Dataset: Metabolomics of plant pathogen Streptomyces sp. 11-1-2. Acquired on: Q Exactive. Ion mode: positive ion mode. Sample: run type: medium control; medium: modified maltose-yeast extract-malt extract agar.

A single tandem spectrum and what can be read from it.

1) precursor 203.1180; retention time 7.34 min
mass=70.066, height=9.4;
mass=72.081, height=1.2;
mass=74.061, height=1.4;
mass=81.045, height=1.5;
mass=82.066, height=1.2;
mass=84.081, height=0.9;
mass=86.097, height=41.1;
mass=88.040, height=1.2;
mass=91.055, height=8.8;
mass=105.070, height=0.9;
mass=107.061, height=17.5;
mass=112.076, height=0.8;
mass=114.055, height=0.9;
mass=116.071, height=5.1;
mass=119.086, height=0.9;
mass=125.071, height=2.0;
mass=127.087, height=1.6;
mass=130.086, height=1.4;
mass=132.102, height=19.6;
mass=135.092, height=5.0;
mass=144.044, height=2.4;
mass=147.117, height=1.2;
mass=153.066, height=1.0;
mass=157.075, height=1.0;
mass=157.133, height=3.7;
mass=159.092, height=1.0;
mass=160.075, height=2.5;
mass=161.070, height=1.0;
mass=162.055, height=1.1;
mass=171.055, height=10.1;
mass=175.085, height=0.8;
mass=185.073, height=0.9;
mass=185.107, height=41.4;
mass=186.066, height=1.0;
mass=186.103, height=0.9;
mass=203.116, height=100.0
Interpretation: Losses from the precursor: H2O to 185.107. Low-mass fragments fit 135.092 C8H11N2+, 107.061 C6H7N2+, 91.055 C7H7+, 86.097 C5H12N+. Often a marker: 91.055 (benzyl or tropylium), 86.097 (leucine or isoleucine immonium); isomers are possible. No formula scored well. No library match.
